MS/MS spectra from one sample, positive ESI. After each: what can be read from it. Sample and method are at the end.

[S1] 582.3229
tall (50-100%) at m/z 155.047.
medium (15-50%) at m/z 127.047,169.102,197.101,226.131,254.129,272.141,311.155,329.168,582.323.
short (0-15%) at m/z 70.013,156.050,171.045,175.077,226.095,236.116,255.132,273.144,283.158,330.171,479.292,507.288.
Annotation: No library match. No formula scored well. Mass differences fit C2H5NO2 to 507.288. Fragments with one fitting formula: 169.102 C13H13+. RT = 154 s

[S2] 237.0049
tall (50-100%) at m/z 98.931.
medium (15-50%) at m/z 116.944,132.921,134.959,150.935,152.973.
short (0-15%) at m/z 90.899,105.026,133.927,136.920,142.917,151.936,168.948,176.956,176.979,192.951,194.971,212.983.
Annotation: Reads as inorganic or metal-containing ion. RT = 10 s

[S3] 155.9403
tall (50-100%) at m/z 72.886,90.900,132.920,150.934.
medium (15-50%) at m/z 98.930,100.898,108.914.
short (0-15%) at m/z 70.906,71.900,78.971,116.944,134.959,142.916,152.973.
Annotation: Reads as inorganic or metal-containing ion. RT = 3 s

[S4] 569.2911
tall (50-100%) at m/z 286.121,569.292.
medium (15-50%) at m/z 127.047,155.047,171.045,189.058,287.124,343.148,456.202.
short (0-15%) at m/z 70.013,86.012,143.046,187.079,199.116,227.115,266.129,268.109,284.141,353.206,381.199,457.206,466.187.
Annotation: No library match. Candidate ion formulas, none certain: C28H45N2O8S+ (score 0.12, explains 94%). RT = 105 s

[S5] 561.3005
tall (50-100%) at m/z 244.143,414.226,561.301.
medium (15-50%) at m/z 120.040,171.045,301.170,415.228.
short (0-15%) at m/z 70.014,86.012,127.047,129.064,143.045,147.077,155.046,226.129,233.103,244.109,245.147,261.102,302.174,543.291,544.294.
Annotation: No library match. No formula scored well. Mass differences fit H2O to 543.291. Fragments with one fitting formula: 143.045 C5H7N2O3+. RT = 95 s

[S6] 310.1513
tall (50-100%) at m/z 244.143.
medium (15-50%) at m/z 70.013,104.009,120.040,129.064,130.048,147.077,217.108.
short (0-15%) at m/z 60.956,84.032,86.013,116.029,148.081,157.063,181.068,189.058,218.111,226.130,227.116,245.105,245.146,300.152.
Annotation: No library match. No formula scored well. RT = 168 s

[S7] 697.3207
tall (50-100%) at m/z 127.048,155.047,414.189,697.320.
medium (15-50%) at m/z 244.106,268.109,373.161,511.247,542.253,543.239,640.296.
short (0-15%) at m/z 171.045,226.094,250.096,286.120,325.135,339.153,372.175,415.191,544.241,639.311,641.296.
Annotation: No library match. No formula scored well. RT = 50 s

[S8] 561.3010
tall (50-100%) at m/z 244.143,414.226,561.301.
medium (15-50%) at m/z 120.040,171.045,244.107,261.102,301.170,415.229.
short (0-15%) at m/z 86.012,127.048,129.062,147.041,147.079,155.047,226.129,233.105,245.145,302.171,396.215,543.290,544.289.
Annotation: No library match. No formula scored well. Mass differences fit H2O to 543.290. RT = 102 s

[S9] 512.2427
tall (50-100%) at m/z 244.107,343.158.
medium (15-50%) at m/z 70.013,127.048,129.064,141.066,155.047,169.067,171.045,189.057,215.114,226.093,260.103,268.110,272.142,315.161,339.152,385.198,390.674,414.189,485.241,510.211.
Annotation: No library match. Candidate ion formulas, none certain: C22H39N3NaO7S+ (score 0.08, explains 88%). RT = 62 s

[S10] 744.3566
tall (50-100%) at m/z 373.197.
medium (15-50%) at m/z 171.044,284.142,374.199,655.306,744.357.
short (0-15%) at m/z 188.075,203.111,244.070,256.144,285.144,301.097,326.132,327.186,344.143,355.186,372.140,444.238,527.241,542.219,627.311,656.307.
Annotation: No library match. Candidate ion formulas, none certain: C34H54N3O15+ (score 0.34, explains 93%). RT = 131 s

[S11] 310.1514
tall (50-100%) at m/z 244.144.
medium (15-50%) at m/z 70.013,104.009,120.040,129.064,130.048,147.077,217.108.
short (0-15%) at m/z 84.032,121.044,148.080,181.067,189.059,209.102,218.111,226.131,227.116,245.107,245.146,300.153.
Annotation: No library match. No formula scored well. RT = 165 s

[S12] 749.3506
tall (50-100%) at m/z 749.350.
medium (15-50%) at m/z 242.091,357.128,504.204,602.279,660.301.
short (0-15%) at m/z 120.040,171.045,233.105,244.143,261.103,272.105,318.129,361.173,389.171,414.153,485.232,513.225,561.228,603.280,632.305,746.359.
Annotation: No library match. Candidate ion formulas, none certain: C37H53N2O14+ (score 0.15, explains 92%). RT = 160 s

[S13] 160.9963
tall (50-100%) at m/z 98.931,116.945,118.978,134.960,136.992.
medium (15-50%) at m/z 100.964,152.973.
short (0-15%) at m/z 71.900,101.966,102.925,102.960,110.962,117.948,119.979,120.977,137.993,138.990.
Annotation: Reads as inorganic or metal-containing ion. RT = 17 s

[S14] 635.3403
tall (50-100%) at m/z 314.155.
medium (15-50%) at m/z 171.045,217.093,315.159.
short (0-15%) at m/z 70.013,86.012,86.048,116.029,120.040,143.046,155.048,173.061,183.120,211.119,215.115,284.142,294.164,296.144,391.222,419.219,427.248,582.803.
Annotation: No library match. Candidate ion formulas, none certain: C33H51N2O8S+ (score 0.13, explains 88%). RT = 173 s

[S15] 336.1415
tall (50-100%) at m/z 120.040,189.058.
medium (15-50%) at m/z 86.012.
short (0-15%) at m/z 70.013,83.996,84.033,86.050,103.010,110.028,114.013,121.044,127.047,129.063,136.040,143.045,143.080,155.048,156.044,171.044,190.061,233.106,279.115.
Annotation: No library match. Candidate ion formulas, none certain: C16H22N3O3S+ (score 0.08, explains 83%). RT = 39 s

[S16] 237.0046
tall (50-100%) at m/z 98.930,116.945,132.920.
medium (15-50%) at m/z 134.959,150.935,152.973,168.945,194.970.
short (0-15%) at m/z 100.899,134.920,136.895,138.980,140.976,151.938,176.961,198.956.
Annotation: Reads as inorganic or metal-containing ion. RT = 4 s

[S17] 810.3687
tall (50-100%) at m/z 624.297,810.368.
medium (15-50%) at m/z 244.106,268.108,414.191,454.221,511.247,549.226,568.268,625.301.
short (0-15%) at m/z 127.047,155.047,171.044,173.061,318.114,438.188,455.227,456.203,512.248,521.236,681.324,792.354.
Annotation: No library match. No formula scored well. Mass differences fit H2O to 792.354, C5H7NO3 to 681.324. RT = 80 s

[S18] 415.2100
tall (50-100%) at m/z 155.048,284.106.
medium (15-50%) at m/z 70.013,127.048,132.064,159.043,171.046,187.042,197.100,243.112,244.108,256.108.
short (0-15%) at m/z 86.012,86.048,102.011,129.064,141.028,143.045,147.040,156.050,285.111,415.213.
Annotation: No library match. No formula scored well. Fragments with one fitting formula: 143.045 C5H7N2O3+, 141.028 C5H5N2O3+, 132.064 C5H10NO3+. RT = 83 s

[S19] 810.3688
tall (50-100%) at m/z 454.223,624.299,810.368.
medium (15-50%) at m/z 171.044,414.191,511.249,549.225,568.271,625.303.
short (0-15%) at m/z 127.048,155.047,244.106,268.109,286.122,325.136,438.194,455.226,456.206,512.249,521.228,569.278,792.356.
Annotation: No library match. No formula scored well. Mass differences fit H2O to 792.356. RT = 82 s

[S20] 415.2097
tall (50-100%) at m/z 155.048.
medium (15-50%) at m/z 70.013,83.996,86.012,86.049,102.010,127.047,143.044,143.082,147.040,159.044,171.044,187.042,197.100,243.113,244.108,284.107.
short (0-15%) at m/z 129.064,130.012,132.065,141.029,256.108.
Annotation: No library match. No formula scored well. Fragments with one fitting formula: 143.044 C5H7N2O3+, 132.065 C5H10NO3+. RT = 85 s

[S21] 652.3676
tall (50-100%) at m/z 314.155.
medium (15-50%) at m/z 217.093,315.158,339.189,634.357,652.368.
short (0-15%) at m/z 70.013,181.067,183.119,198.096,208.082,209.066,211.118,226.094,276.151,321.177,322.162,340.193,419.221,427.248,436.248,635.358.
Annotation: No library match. No formula scored well. Mass differences fit H2O to 634.357. RT = 156 s

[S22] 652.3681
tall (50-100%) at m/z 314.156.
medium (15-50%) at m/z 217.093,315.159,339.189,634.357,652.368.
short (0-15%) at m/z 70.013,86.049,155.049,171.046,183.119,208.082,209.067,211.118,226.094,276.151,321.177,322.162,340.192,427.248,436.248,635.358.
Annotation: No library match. No formula scored well. Mass differences fit H2O to 634.357. RT = 166 s

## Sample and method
Sample origin: Pseudomonas fluorescens
MS platform: impact HD
Preparation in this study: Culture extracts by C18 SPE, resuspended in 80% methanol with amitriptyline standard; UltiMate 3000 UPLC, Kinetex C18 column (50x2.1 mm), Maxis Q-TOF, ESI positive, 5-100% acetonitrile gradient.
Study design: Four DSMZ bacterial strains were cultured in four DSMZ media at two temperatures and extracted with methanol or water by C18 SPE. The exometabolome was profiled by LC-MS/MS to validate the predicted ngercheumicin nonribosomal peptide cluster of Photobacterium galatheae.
Medium: DSMZ medium 514
Setting: growth temperature 28 C
Extract: methanol
Strain: DSM 106121
Data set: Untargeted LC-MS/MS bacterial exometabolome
